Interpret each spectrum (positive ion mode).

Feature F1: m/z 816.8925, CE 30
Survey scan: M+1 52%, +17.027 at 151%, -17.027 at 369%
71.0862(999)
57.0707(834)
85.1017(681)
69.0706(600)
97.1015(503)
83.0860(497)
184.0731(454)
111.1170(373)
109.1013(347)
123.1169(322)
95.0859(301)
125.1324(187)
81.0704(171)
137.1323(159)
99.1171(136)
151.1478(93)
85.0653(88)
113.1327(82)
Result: Fragments with one fitting formula: 151.1478 C11H19+, 137.1323 C10H17+, 125.1324 C9H17+, 113.1327 C8H17+, 111.1170 C8H15+, 109.1013 C8H13+, 99.1171 C7H15+, 97.1015 C7H13+, 95.0859 C7H11+, 85.1017 C6H13+, 85.0653 C5H9O+, 83.0860 C6H11+, 81.0704 C6H9+, 71.0862 C5H11+, 69.0706 C5H9+. Formula: undetermined. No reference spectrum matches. Observed at 21.8 min.

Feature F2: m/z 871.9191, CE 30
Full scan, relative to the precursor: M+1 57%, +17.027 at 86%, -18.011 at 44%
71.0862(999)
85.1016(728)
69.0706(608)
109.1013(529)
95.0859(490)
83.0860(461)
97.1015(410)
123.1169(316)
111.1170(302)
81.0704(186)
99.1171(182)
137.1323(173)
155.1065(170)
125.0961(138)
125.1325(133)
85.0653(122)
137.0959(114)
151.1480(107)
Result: Fragments with one fitting formula: 151.1480 C11H19+, 137.1323 C10H17+, 125.1325 C9H17+, 125.0961 C8H13O+, 111.1170 C8H15+, 109.1013 C8H13+, 99.1171 C7H15+, 97.1015 C7H13+, 95.0859 C7H11+, 85.1016 C6H13+, 85.0653 C5H9O+, 83.0860 C6H11+, 81.0704 C6H9+, 71.0862 C5H11+, 69.0706 C5H9+. Formula: undetermined. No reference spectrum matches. Observed at 21.8 min.

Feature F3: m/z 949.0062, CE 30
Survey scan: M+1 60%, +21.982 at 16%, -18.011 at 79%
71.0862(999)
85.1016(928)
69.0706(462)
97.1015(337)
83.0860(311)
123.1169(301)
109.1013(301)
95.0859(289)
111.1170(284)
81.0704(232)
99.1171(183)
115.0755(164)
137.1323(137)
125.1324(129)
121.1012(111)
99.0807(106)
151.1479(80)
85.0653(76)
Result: Fragments with one fitting formula: 151.1479 C11H19+, 137.1323 C10H17+, 125.1324 C9H17+, 121.1012 C9H13+, 115.0755 C6H11O2+, 111.1170 C8H15+, 109.1013 C8H13+, 99.1171 C7H15+, 99.0807 C6H11O+, 97.1015 C7H13+, 95.0859 C7H11+, 85.1016 C6H13+, 85.0653 C5H9O+, 83.0860 C6H11+, 81.0704 C6H9+, 71.0862 C5H11+, 69.0706 C5H9+. Formula: undetermined. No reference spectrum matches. Observed at 21.8 min.

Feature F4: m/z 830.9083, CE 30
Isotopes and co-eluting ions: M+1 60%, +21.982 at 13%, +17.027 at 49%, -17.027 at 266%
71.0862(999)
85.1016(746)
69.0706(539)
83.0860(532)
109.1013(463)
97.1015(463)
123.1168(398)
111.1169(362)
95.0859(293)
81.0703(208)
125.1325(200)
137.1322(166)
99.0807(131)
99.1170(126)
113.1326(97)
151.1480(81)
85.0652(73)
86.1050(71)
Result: Fragments with one fitting formula: 151.1480 C11H19+, 137.1322 C10H17+, 125.1325 C9H17+, 113.1326 C8H17+, 111.1169 C8H15+, 109.1013 C8H13+, 99.1170 C7H15+, 99.0807 C6H11O+, 97.1015 C7H13+, 95.0859 C7H11+, 85.1016 C6H13+, 85.0652 C5H9O+, 83.0860 C6H11+, 81.0703 C6H9+, 71.0862 C5H11+, 69.0706 C5H9+. Formula: undetermined. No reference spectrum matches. Observed at 21.8 min.

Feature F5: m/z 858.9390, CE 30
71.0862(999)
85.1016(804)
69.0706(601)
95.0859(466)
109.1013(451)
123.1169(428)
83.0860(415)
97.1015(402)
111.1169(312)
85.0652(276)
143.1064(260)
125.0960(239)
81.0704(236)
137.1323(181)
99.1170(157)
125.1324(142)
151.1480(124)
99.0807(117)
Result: Fragments with one fitting formula: 151.1480 C11H19+, 137.1323 C10H17+, 125.1324 C9H17+, 125.0960 C8H13O+, 111.1169 C8H15+, 109.1013 C8H13+, 99.1170 C7H15+, 99.0807 C6H11O+, 97.1015 C7H13+, 95.0859 C7H11+, 85.1016 C6H13+, 85.0652 C5H9O+, 83.0860 C6H11+, 81.0704 C6H9+, 71.0862 C5H11+, 69.0706 C5H9+. Formula: undetermined. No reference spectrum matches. The spectrum may be mixed. Observed at 21.8 min.

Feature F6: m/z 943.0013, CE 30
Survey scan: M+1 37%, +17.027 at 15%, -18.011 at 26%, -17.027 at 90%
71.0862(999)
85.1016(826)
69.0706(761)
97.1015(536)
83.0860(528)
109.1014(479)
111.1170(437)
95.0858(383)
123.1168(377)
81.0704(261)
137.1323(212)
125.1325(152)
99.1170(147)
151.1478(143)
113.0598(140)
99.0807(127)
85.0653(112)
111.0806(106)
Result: Fragments with one fitting formula: 151.1478 C11H19+, 137.1323 C10H17+, 125.1325 C9H17+, 113.0598 C6H9O2+, 111.1170 C8H15+, 111.0806 C7H11O+, 109.1014 C8H13+, 99.1170 C7H15+, 99.0807 C6H11O+, 97.1015 C7H13+, 95.0858 C7H11+, 85.1016 C6H13+, 85.0653 C5H9O+, 83.0860 C6H11+, 81.0704 C6H9+, 71.0862 C5H11+, 69.0706 C5H9+. Formula: undetermined. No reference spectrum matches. Observed at 21.8 min.

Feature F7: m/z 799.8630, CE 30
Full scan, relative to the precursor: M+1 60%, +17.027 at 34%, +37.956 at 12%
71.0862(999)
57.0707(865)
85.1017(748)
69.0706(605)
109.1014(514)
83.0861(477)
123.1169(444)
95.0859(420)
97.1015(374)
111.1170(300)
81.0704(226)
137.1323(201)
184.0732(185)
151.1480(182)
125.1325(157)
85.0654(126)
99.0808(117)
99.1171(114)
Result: Fragments with one fitting formula: 151.1480 C11H19+, 137.1323 C10H17+, 125.1325 C9H17+, 111.1170 C8H15+, 109.1014 C8H13+, 99.1171 C7H15+, 99.0808 C6H11O+, 97.1015 C7H13+, 95.0859 C7H11+, 85.1017 C6H13+, 85.0654 C5H9O+, 83.0861 C6H11+, 81.0704 C6H9+, 71.0862 C5H11+, 69.0706 C5H9+. Formula: undetermined. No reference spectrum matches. Observed at 21.8 min.

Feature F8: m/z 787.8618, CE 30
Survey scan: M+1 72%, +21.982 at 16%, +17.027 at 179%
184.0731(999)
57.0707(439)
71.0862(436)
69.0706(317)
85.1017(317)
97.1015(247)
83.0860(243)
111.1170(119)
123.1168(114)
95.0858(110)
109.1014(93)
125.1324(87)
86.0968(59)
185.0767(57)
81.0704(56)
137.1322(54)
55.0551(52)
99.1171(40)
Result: Fragments with one fitting formula: 137.1322 C10H17+, 125.1324 C9H17+, 111.1170 C8H15+, 109.1014 C8H13+, 97.1015 C7H13+, 95.0858 C7H11+, 86.0968 C5H12N+, 85.1017 C6H13+, 83.0860 C6H11+, 81.0704 C6H9+, 71.0862 C5H11+, 69.0706 C5H9+. Formula: undetermined. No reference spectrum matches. Observed at 21.8 min.

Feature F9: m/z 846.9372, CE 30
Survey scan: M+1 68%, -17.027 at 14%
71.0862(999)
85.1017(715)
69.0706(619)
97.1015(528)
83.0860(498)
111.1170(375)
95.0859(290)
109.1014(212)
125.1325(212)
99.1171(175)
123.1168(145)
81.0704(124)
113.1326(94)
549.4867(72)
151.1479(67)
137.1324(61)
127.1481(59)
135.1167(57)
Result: Fragments with one fitting formula: 151.1479 C11H19+, 137.1324 C10H17+, 135.1167 C10H15+, 127.1481 C9H19+, 125.1325 C9H17+, 113.1326 C8H17+, 111.1170 C8H15+, 109.1014 C8H13+, 99.1171 C7H15+, 97.1015 C7H13+, 95.0859 C7H11+, 85.1017 C6H13+, 83.0860 C6H11+, 81.0704 C6H9+, 71.0862 C5H11+, 69.0706 C5H9+. Formula: undetermined. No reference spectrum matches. Observed at 21.8 min.

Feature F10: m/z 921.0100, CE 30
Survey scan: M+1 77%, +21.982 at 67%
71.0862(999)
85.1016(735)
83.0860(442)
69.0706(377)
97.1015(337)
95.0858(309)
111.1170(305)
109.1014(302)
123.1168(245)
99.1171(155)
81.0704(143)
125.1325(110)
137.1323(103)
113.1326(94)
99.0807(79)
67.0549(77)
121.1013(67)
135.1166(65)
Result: Fragments with one fitting formula: 137.1323 C10H17+, 135.1166 C10H15+, 125.1325 C9H17+, 121.1013 C9H13+, 113.1326 C8H17+, 111.1170 C8H15+, 109.1014 C8H13+, 99.1171 C7H15+, 99.0807 C6H11O+, 97.1015 C7H13+, 95.0858 C7H11+, 85.1016 C6H13+, 83.0860 C6H11+, 81.0704 C6H9+, 71.0862 C5H11+, 69.0706 C5H9+, 67.0549 C5H7+. Formula: undetermined. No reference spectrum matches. Observed at 21.8 min.

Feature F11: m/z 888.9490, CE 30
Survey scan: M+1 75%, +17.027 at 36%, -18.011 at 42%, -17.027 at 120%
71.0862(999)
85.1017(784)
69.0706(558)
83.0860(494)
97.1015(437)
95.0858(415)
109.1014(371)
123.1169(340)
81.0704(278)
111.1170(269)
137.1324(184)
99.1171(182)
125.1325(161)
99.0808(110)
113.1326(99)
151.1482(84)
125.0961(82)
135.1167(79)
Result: Fragments with one fitting formula: 151.1482 C11H19+, 137.1324 C10H17+, 135.1167 C10H15+, 125.1325 C9H17+, 125.0961 C8H13O+, 113.1326 C8H17+, 111.1170 C8H15+, 109.1014 C8H13+, 99.1171 C7H15+, 99.0808 C6H11O+, 97.1015 C7H13+, 95.0858 C7H11+, 85.1017 C6H13+, 83.0860 C6H11+, 81.0704 C6H9+, 71.0862 C5H11+, 69.0706 C5H9+. Formula: undetermined. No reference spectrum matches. Observed at 21.8 min.

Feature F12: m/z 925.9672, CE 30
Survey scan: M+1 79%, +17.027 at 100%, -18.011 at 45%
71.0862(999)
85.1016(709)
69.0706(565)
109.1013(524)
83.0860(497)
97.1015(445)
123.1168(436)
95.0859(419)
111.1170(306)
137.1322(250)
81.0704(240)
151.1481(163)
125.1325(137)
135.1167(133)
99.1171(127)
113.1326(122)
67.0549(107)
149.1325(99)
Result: Fragments with one fitting formula: 151.1481 C11H19+, 149.1325 C11H17+, 137.1322 C10H17+, 135.1167 C10H15+, 125.1325 C9H17+, 113.1326 C8H17+, 111.1170 C8H15+, 109.1013 C8H13+, 99.1171 C7H15+, 97.1015 C7H13+, 95.0859 C7H11+, 85.1016 C6H13+, 83.0860 C6H11+, 81.0704 C6H9+, 71.0862 C5H11+, 69.0706 C5H9+, 67.0549 C5H7+. Formula: undetermined. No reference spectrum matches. Observed at 21.8 min.

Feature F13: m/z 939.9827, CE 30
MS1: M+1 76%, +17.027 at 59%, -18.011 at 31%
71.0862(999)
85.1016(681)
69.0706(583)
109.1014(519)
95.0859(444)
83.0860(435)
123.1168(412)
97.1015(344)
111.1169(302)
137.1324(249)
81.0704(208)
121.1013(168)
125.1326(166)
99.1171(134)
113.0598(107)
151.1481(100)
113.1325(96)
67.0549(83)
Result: Fragments with one fitting formula: 151.1481 C11H19+, 137.1324 C10H17+, 125.1326 C9H17+, 121.1013 C9H13+, 113.1325 C8H17+, 113.0598 C6H9O2+, 111.1169 C8H15+, 109.1014 C8H13+, 99.1171 C7H15+, 97.1015 C7H13+, 95.0859 C7H11+, 85.1016 C6H13+, 83.0860 C6H11+, 81.0704 C6H9+, 71.0862 C5H11+, 69.0706 C5H9+, 67.0549 C5H7+. Formula: undetermined. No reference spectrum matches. Observed at 21.8 min.

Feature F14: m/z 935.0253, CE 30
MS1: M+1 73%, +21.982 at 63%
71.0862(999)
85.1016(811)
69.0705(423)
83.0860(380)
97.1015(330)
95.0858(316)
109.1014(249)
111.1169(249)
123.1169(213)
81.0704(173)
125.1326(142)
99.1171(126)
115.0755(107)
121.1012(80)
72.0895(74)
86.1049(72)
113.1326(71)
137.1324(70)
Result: Fragments with one fitting formula: 137.1324 C10H17+, 125.1326 C9H17+, 121.1012 C9H13+, 115.0755 C6H11O2+, 113.1326 C8H17+, 111.1169 C8H15+, 109.1014 C8H13+, 99.1171 C7H15+, 97.1015 C7H13+, 95.0858 C7H11+, 85.1016 C6H13+, 83.0860 C6H11+, 81.0704 C6H9+, 71.0862 C5H11+, 69.0705 C5H9+. Formula: undetermined. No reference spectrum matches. Observed at 21.8 min.

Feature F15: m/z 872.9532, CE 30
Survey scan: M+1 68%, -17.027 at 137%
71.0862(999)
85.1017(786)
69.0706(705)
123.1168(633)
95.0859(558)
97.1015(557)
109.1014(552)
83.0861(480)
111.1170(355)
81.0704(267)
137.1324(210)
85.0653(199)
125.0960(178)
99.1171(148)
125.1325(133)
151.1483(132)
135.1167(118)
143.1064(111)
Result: Fragments with one fitting formula: 151.1483 C11H19+, 137.1324 C10H17+, 135.1167 C10H15+, 125.1325 C9H17+, 125.0960 C8H13O+, 111.1170 C8H15+, 109.1014 C8H13+, 99.1171 C7H15+, 97.1015 C7H13+, 95.0859 C7H11+, 85.1017 C6H13+, 85.0653 C5H9O+, 83.0861 C6H11+, 81.0704 C6H9+, 71.0862 C5H11+, 69.0706 C5H9+. Formula: undetermined. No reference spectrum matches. Observed at 21.8 min.

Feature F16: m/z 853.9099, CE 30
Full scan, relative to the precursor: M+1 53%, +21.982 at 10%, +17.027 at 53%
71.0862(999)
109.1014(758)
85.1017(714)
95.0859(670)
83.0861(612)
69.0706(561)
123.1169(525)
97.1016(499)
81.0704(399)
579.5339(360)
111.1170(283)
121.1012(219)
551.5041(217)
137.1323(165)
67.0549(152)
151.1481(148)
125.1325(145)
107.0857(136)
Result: Fragments with one fitting formula: 151.1481 C11H19+, 137.1323 C10H17+, 125.1325 C9H17+, 121.1012 C9H13+, 111.1170 C8H15+, 109.1014 C8H13+, 107.0857 C8H11+, 97.1016 C7H13+, 95.0859 C7H11+, 85.1017 C6H13+, 83.0861 C6H11+, 81.0704 C6H9+, 71.0862 C5H11+, 69.0706 C5H9+, 67.0549 C5H7+. Formula: undetermined. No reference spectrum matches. Observed at 21.8 min.

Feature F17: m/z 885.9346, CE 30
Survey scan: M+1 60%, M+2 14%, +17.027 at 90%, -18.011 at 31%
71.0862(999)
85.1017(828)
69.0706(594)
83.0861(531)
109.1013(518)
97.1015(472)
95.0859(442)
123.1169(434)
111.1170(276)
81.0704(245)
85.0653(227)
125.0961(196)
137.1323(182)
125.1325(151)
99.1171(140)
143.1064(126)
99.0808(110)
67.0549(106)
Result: Fragments with one fitting formula: 137.1323 C10H17+, 125.1325 C9H17+, 125.0961 C8H13O+, 111.1170 C8H15+, 109.1013 C8H13+, 99.1171 C7H15+, 99.0808 C6H11O+, 97.1015 C7H13+, 95.0859 C7H11+, 85.1017 C6H13+, 85.0653 C5H9O+, 83.0861 C6H11+, 81.0704 C6H9+, 71.0862 C5H11+, 69.0706 C5H9+, 67.0549 C5H7+. Formula: undetermined. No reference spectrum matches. Observed at 21.8 min.

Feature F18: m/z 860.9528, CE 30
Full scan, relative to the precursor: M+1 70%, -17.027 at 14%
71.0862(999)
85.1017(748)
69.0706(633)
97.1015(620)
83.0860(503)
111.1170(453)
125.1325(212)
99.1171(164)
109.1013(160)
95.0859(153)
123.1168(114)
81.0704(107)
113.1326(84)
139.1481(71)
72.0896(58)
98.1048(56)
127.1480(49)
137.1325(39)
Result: Fragments with one fitting formula: 139.1481 C10H19+, 125.1325 C9H17+, 113.1326 C8H17+, 111.1170 C8H15+, 109.1013 C8H13+, 99.1171 C7H15+, 97.1015 C7H13+, 95.0859 C7H11+, 85.1017 C6H13+, 83.0860 C6H11+, 81.0704 C6H9+, 71.0862 C5H11+, 69.0706 C5H9+. Formula: undetermined. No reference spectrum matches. Observed at 21.8 min.

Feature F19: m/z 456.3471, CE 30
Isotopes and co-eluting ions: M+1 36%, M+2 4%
187.0751(999) [C12H11O2+]
271.1323(999)
215.0699(786) [C13H11O3+]
57.0707(701) [C4H9+]
272.1353(126)
188.0787(107)
216.0735(92)
243.1375(90) [C16H19O2+]
233.0809(67)
327.1939(42)
95.0859(35)
109.1013(28)
71.0863(28)
401.1739(27)
123.1169(26)
81.0704(23)
58.0739(23)
133.0650(22)
Result: Tentative composition C29H46NO3+. Observed at 21.9 min.

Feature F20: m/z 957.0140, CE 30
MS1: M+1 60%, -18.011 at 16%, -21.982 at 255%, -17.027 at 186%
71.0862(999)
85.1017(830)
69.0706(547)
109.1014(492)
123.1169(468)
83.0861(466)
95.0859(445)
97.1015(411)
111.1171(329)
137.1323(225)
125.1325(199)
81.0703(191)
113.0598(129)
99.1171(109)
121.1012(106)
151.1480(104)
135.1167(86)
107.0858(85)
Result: Fragments with one fitting formula: 151.1480 C11H19+, 137.1323 C10H17+, 135.1167 C10H15+, 125.1325 C9H17+, 121.1012 C9H13+, 113.0598 C6H9O2+, 111.1171 C8H15+, 109.1014 C8H13+, 107.0858 C8H11+, 99.1171 C7H15+, 97.1015 C7H13+, 95.0859 C7H11+, 85.1017 C6H13+, 83.0861 C6H11+, 81.0703 C6H9+, 71.0862 C5H11+, 69.0706 C5H9+. Formula: undetermined. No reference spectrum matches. Observed at 21.9 min.

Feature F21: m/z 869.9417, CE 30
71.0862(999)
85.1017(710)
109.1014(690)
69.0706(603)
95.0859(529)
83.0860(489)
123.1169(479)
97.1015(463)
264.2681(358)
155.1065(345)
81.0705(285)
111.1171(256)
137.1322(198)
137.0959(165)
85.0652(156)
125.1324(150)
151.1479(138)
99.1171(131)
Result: Fragments with one fitting formula: 151.1479 C11H19+, 137.1322 C10H17+, 125.1324 C9H17+, 111.1171 C8H15+, 109.1014 C8H13+, 99.1171 C7H15+, 97.1015 C7H13+, 95.0859 C7H11+, 85.1017 C6H13+, 85.0652 C5H9O+, 83.0860 C6H11+, 81.0705 C6H9+, 71.0862 C5H11+, 69.0706 C5H9+. Formula: undetermined. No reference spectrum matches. The spectrum may be mixed. Observed at 21.9 min.

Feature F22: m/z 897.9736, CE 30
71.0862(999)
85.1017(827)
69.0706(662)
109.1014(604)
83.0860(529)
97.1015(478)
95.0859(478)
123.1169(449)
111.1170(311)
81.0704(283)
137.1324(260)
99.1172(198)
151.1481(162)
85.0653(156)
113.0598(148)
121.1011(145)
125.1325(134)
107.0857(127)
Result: Fragments with one fitting formula: 151.1481 C11H19+, 137.1324 C10H17+, 125.1325 C9H17+, 121.1011 C9H13+, 113.0598 C6H9O2+, 111.1170 C8H15+, 109.1014 C8H13+, 107.0857 C8H11+, 99.1172 C7H15+, 97.1015 C7H13+, 95.0859 C7H11+, 85.1017 C6H13+, 85.0653 C5H9O+, 83.0860 C6H11+, 81.0704 C6H9+, 71.0862 C5H11+, 69.0706 C5H9+. Formula: undetermined. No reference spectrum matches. The spectrum may be mixed. Observed at 21.9 min.

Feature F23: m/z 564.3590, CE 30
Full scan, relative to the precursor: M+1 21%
57.0707(999) [C4H9+]
71.0862(950) [C5H11+]
89.0602(808) [C4H9O2+]
85.1017(786) [C6H13+]
57.0343(391) [C3H5O+]
133.0858(328) [C6H13O3+]
83.0861(294) [C6H11+]
69.0706(227) [C5H9+]
97.1015(213) [C7H13+]
120.9954(161)
509.2324(136)
95.0859(120) [C7H11+]
81.0704(98) [C6H9+]
111.1170(95) [C8H15+]
123.1168(83)
55.0550(77) [C4H7+]
99.1171(73) [C7H15+]
177.1118(43) [C8H17O4+]
Result: Tentatively dodecaethylene glycol, OCCOCCOCCOCCOCCOCCOCCOCCOCCOCCOCCOCCO or a related isomer (C24H50O13, [M+NH4]+). Class: Organooxygen compounds. Observed at 21.9 min.
Ranked candidates for C24H50O13 [M+NH4]+: dodecaethylene glycol, OCCOCCOCCOCCOCCOCCOCCOCCOCCOCCOCCOCCO: 0.43; none of these: 0.57

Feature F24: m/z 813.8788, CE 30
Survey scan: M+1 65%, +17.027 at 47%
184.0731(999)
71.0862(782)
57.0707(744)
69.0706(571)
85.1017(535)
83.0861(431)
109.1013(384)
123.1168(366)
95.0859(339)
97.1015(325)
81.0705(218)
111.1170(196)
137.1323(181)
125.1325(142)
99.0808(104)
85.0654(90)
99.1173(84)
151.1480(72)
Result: Fragments with one fitting formula: 151.1480 C11H19+, 137.1323 C10H17+, 125.1325 C9H17+, 111.1170 C8H15+, 109.1013 C8H13+, 99.1173 C7H15+, 99.0808 C6H11O+, 97.1015 C7H13+, 95.0859 C7H11+, 85.1017 C6H13+, 85.0654 C5H9O+, 83.0861 C6H11+, 81.0705 C6H9+, 71.0862 C5H11+, 69.0706 C5H9+. Formula: undetermined. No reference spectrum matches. Observed at 21.9 min.

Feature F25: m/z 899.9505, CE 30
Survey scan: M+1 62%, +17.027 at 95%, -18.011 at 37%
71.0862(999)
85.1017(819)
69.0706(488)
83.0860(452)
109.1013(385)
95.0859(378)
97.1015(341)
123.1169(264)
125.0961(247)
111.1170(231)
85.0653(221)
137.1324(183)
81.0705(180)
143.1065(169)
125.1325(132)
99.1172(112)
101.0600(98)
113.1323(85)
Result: Fragments with one fitting formula: 137.1324 C10H17+, 125.1325 C9H17+, 125.0961 C8H13O+, 113.1323 C8H17+, 111.1170 C8H15+, 109.1013 C8H13+, 101.0600 C5H9O2+, 99.1172 C7H15+, 97.1015 C7H13+, 95.0859 C7H11+, 85.1017 C6H13+, 85.0653 C5H9O+, 83.0860 C6H11+, 81.0705 C6H9+, 71.0862 C5H11+, 69.0706 C5H9+. Formula: undetermined. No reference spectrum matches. Observed at 21.9 min.

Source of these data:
Organism: Cricetulus griseus
Instrument: Thermo Q Exactive Orbitrap
Material: Golgi membrane from CHO cells
Extract: acidified chloroform/methanol (1:2)
Sample metadata: Golgi membrane sample; chromatography: Reversed phase; ACQUITY BEH C8 column (2.1 × 100 mm, 1.7 µm)
Title: Analysis of short chain phosphatidylcholine (PC) on the Golgi membrane
